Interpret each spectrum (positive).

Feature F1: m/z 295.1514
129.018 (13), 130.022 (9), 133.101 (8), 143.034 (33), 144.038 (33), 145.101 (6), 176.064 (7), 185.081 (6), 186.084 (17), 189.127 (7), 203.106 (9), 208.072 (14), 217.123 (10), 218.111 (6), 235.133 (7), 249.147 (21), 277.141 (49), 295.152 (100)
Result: Ion formula probably C14H24NaO5+. A better scan would help confirm this. Confidence 0.70. Observed at 435 s.
Peak formulas, by exact mass: 129.018 = C5H5O4+; 133.101 = C10H13+; 143.034 = C6H7O4+; 145.101 = C11H13+; 185.081 = C9H13O4+; 189.127 = C13H17O+; 203.106 = C13H15O2+ loss of CH9NaO3; 217.123 = C14H17O2+ loss of H7NaO3; 235.133 = C14H19O3+ loss of H5NaO2; 249.147 = C13H22NaO3+ loss of CH2O2; 277.141 = C14H22NaO4+ loss of H2O; 295.152 = C14H24NaO5+ precursor

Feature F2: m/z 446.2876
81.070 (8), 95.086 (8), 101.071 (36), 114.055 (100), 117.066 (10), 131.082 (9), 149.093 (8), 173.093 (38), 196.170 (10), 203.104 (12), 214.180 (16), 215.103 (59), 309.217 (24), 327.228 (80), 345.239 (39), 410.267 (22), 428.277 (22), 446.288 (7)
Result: Ion formula probably C21H40N3O7+. Confidence 0.72. Observed at 403 s.
Peak formulas, by exact mass: 81.070 = C6H9+; 95.086 = C7H11+; 101.071 = C4H9N2O+; 114.055 = C5H8NO2+; 117.066 = C4H9N2O2+; 131.082 = C5H11N2O2+; 149.093 = C5H13N2O3+; 173.093 = C7H13N2O3+; 196.170 = C12H22NO+; 214.180 = C12H24NO2+; 215.103 = C9H15N2O4+; 309.217 = C17H29N2O3+; 327.228 = C17H31N2O4+; 345.239 = C17H33N2O5+; 410.267 = C21H36N3O5+ loss of 2 H2O; 428.277 = C21H38N3O6+ loss of H2O; 446.288 = C21H40N3O7+ precursor

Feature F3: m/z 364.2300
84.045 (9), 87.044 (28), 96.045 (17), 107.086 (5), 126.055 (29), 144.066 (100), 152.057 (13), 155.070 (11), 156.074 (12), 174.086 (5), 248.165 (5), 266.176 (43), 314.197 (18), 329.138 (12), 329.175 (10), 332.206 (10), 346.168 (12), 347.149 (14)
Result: Low-mass fragments fit 155.070 C8H11O3+, 144.066 C6H10NO3+, 126.055 C6H8NO2+, 107.086 C8H11+, 96.045 C5H6NO+, 87.044 C4H7O2+, 84.045 C4H6NO+. Observed at 372 s.

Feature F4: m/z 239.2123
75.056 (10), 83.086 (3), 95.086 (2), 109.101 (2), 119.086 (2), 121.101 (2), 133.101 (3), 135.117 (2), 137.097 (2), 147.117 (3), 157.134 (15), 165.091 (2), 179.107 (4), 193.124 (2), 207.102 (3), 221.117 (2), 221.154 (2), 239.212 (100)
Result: Ion C14H27N2O+, likely [M+H]+ of C14H26N2O; structure open. Confidence 0.72. Observed at 411 s.
Peak formulas, by exact mass: 75.056 = C2H7N2O+; 83.086 = C6H11+; 95.086 = C7H11+; 109.101 = C8H13+; 119.086 = C9H11+; 121.101 = C9H13+; 135.117 = C10H15+; 137.097 = C9H13O+; 147.117 = C11H15+ loss of C3H12N2O; 157.134 = C8H17N2O+ loss of C6H10; 239.212 = C14H27N2O+ precursor

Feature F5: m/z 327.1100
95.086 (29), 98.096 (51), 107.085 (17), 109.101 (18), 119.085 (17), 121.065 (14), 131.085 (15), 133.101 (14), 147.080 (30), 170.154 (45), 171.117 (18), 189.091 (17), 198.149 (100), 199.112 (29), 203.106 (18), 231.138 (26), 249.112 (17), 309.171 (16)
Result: Low-mass fragments fit 171.117 C13H15+, 133.101 C10H13+, 131.085 C10H11+, 121.065 C8H9O+, 119.085 C9H11+, 109.101 C8H13+, 107.085 C8H11+, 98.096 C6H12N+, 95.086 C7H11+. Observed at 442 s.

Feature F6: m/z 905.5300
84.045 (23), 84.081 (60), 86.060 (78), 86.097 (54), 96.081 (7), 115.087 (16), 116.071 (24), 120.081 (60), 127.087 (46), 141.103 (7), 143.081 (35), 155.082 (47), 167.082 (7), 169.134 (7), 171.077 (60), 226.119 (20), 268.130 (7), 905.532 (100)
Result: Low-mass fragments fit 171.077 C7H11N2O3+, 169.134 C9H17N2O+, 167.082 C8H11N2O2+, 155.082 C7H11N2O2+, 143.081 C6H11N2O2+, 141.103 C7H13N2O+, 127.087 C6H11N2O+, 120.081 C8H10N+, 116.071 C5H10NO2+, 115.087 C5H11N2O+, 96.081 C6H10N+, 86.097 C5H12N+, 86.060 C4H8NO+, 84.081 C5H10N+, 84.045 C4H6NO+. Commonly read as 120.081 (phenylalanine immonium), 86.097 (leucine or isoleucine immonium), 84.081 (lysine or pipecolate immonium), though other structures fit. Observed at 368 s.

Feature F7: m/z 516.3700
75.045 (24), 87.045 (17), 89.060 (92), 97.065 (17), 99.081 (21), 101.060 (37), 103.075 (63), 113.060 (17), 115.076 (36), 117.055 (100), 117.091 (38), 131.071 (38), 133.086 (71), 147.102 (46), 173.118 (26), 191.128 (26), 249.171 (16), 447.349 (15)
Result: Low-mass fragments fit 147.102 C7H15O3+, 133.086 C6H13O3+, 131.071 C6H11O3+, 117.091 C6H13O2+, 117.055 C5H9O3+, 115.076 C6H11O2+, 113.060 C6H9O2+, 103.075 C5H11O2+, 101.060 C5H9O2+, 99.081 C6H11O+, 97.065 C6H9O+, 89.060 C4H9O2+, 87.045 C4H7O2+, 75.045 C3H7O2+. Commonly read as 133.086 (polyethylene glycol unit), 89.060 (polyethylene glycol unit), though other structures fit. Observed at 395 s.

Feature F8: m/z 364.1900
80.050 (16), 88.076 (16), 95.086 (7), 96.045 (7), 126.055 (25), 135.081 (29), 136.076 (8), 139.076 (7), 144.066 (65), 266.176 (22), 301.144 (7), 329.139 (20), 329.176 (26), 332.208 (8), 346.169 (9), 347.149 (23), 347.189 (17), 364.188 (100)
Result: Low-mass fragments fit 144.066 C6H10NO3+, 139.076 C8H11O2+, 136.076 C8H10NO+, 135.081 C9H11O+, 126.055 C6H8NO2+, 96.045 C5H6NO+, 95.086 C7H11+, 88.076 C4H10NO+, 80.050 C5H6N+. Observed at 384 s.

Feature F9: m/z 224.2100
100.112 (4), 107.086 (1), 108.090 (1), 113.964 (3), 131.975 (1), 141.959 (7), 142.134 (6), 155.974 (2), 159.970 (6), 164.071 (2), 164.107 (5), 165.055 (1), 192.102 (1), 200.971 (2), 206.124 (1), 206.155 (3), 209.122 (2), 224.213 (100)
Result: Low-mass fragments fit 100.112 C6H14N+. Observed at 384 s.

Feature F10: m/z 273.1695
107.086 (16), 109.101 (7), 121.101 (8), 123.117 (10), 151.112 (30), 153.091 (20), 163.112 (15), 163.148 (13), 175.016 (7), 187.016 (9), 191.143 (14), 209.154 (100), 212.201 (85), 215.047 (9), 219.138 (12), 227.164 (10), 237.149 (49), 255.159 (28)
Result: Ion C14H25O5+, likely [M+H]+ of C14H24O5; structure open. Confidence 0.87. Observed at 435 s.
Peak formulas, by exact mass: 107.086 = C8H11+; 109.101 = C8H13+; 121.101 = C9H13+; 123.117 = C9H15+; 151.112 = C10H15O+; 153.091 = C9H13O2+; 163.112 = C11H15O+; 163.148 = C12H19+; 191.143 = C13H19O+ loss of CH6O4; 209.154 = C13H21O2+ loss of CH2O2 + H2O; 219.138 = C14H19O2+ loss of 3 H2O; 227.164 = C13H23O3+ loss of CH2O2; 237.149 = C14H21O3+ loss of 2 H2O; 255.159 = C14H23O4+ loss of H2O

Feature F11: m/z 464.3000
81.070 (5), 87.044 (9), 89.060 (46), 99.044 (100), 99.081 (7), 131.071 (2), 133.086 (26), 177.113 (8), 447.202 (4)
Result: Low-mass fragments fit 133.086 C6H13O3+, 99.081 C6H11O+, 99.044 C5H7O2+, 89.060 C4H9O2+, 87.044 C4H7O2+. Commonly read as 133.086 (polyethylene glycol unit), 89.060 (polyethylene glycol unit), though other structures fit. Ranked ion formulas (unconfirmed): C26H42NO6+ 0.22. Observed at 433 s.

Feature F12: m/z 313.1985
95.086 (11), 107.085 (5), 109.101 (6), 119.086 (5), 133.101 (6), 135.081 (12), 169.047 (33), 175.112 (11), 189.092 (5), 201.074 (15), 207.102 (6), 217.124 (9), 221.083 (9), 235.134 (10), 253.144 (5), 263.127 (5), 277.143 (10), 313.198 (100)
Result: Low-mass fragments fit 133.101 C10H13+, 119.086 C9H11+, 109.101 C8H13+, 107.085 C8H11+, 95.086 C7H11+. Observed at 395 s.

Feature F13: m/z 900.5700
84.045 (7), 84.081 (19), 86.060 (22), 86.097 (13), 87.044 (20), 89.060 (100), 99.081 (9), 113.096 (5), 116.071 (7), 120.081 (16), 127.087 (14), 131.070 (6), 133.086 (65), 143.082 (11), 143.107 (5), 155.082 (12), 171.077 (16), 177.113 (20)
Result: Low-mass fragments fit 171.077 C7H11N2O3+, 155.082 C7H11N2O2+, 143.082 C6H11N2O2+, 133.086 C6H13O3+, 131.070 C6H11O3+, 127.087 C6H11N2O+, 120.081 C8H10N+, 116.071 C5H10NO2+, 99.081 C6H11O+, 89.060 C4H9O2+, 87.044 C4H7O2+, 86.097 C5H12N+, 86.060 C4H8NO+, 84.081 C5H10N+, 84.045 C4H6NO+. Commonly read as 133.086 (polyethylene glycol unit), 120.081 (phenylalanine immonium), 89.060 (polyethylene glycol unit), though other structures fit. Observed at 368 s.

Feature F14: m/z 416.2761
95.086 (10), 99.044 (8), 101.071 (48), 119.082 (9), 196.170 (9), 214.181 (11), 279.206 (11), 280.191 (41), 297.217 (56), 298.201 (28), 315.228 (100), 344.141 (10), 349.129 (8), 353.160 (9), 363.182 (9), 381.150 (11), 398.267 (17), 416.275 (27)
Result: Ion C20H38N3O6+, likely [M+H]+ of C20H37N3O6; structure open. A better scan would help confirm this. Confidence 0.79. Observed at 395 s.
Peak formulas, by exact mass: 95.086 = C7H11+; 99.044 = C5H7O2+; 101.071 = C4H9N2O+; 119.082 = C4H11N2O2+; 196.170 = C12H22NO+; 214.181 = C12H24NO2+; 279.206 = C16H27N2O2+; 280.191 = C16H26NO3+; 297.217 = C16H29N2O3+; 298.201 = C16H28NO4+; 315.228 = C16H31N2O4+; 398.267 = C20H36N3O5+ loss of H2O; 416.275 = C20H38N3O6+ precursor

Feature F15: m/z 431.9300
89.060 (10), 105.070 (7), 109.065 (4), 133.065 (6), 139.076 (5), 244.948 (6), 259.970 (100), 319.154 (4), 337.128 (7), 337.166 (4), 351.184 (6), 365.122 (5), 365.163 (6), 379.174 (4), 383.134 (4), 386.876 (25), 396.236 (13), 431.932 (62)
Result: Reads as inorganic or metal-containing ion. A better scan would help confirm this. Confidence 0.59. Observed at 381 s.

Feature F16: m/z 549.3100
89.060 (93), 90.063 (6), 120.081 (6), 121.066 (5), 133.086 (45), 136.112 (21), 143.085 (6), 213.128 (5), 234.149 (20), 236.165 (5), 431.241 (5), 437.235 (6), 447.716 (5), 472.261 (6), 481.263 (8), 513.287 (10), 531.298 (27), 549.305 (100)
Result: Low-mass fragments fit 143.085 C11H11+, 136.112 C9H14N+, 133.086 C6H13O3+, 120.081 C8H10N+, 89.060 C4H9O2+. Commonly read as 133.086 (polyethylene glycol unit), 89.060 (polyethylene glycol unit), though other structures fit. Observed at 382 s.

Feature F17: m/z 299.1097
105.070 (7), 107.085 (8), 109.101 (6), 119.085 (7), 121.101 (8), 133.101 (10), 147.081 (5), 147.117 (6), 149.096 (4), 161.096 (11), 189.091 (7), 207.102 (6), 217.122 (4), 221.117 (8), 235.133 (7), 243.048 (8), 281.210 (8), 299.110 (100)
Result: Ion C12H20NaO7+, likely [M+Na]+ of C12H20O7; structure open. This ion alone may not settle the call. Confidence 0.73. Observed at 432 s.
Peak formulas, by exact mass: 105.070 = C8H9+; 107.085 = C8H11+; 109.101 = C8H13+; 119.085 = C9H11+; 121.101 = C9H13+; 133.101 = C10H13+; 147.081 = C10H11O+; 147.117 = C11H15+; 149.096 = C10H13O+; 161.096 = C11H13O+; 207.102 = C12H15O3+ loss of H5NaO4; 243.048 = C8H12NaO7+ loss of C4H8; 299.110 = C12H20NaO7+ precursor

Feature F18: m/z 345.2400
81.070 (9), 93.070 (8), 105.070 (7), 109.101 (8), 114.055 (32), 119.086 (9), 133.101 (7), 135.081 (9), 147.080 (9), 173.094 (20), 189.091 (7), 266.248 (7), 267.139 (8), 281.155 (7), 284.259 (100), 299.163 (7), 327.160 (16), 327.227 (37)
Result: Ion formula probably C17H33N2O5+. A better scan would help confirm this. Observed at 412 s.

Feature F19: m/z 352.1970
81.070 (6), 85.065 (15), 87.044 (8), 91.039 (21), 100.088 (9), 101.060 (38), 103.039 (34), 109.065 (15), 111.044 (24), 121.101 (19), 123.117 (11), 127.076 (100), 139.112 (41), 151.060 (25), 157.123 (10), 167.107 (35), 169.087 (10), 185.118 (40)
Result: Ion formula probably C15H30NO8+. Confidence 0.67. Observed at 368 s.
Peak formulas, by exact mass: 81.070 = C6H9+; 85.065 = C5H9O+; 87.044 = C4H7O2+; 91.039 = C3H7O3+; 101.060 = C5H9O2+; 103.039 = C4H7O3+; 109.065 = C7H9O+; 111.044 = C6H7O2+; 121.101 = C9H13+; 123.117 = C9H15+; 127.076 = C7H11O2+; 139.112 = C9H15O+; 151.060 = C5H11O5+; 157.123 = C9H17O2+; 167.107 = C10H15O2+; 169.087 = C9H13O3+; 185.118 = C10H17O3+

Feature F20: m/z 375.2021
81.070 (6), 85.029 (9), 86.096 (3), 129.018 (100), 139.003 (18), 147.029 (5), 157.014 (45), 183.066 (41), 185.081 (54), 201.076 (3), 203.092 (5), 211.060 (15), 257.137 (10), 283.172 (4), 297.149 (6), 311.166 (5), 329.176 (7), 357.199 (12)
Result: Ion C18H31O8+, likely [M+H]+ of C18H30O8; structure open. Likely class: Carboxylic acids and derivatives. Confidence 0.89. Observed at 407 s.
Peak formulas, by exact mass: 81.070 = C6H9+; 85.029 = C4H5O2+; 129.018 = C5H5O4+; 147.029 = C5H7O5+; 157.014 = C6H5O5+; 183.066 = C9H11O4+; 185.081 = C9H13O4+; 203.092 = C9H15O5+

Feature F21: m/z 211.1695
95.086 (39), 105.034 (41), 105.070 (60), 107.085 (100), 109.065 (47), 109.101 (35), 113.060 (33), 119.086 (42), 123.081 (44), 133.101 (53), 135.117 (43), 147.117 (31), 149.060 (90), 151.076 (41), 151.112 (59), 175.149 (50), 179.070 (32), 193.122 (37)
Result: Neutral losses: 2 H2O to 175.149. Low-mass fragments fit 151.112 C10H15O+, 135.117 C10H15+, 123.081 C8H11O+, 113.060 C6H9O2+, 109.101 C8H13+, 109.065 C7H9O+, 107.085 C8H11+, 95.086 C7H11+. Observed at 378 s.

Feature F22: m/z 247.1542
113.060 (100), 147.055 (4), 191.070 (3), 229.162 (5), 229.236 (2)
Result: Ion formula probably C12H23O5+. Confidence 0.64. Observed at 375 s.
Peak formulas, by exact mass: 113.060 = C6H9O2+

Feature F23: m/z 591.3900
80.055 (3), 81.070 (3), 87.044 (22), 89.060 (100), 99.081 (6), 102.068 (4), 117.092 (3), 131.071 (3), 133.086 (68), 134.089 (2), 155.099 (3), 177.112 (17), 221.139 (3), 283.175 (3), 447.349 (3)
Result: Ranked ion formulas (unconfirmed): C34H55O8+ 0.84. The first would be C34H54O8 as [M+H]+. Under C34H55O8+: peaks explained: 99.081 C6H11O+, 87.044 C4H7O2+. Observed at 390 s.

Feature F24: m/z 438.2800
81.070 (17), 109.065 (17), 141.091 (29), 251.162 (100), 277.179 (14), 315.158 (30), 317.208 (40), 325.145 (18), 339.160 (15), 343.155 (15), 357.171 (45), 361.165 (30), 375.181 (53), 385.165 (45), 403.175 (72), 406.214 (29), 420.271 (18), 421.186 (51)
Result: Low-mass fragments fit 141.091 C8H13O2+, 109.065 C7H9O+, 81.070 C6H9+. Observed at 399 s.

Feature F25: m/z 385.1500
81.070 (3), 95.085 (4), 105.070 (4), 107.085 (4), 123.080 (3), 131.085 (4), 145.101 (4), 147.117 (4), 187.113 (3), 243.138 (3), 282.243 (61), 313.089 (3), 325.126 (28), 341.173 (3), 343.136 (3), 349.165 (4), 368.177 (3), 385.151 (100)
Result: Low-mass fragments fit 147.117 C11H15+, 145.101 C11H13+, 123.080 C8H11O+, 107.085 C8H11+, 105.070 C8H9+, 95.085 C7H11+, 81.070 C6H9+. Observed at 445 s.

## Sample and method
Source given for the study: environmental samples
Instrument: Q Exactive
Study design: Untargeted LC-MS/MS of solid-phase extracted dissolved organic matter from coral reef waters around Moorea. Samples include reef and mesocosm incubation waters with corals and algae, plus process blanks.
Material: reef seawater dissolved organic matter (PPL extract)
Extract: solid-phase extraction (PPL)
Setting: coral reef, Moorea
Title: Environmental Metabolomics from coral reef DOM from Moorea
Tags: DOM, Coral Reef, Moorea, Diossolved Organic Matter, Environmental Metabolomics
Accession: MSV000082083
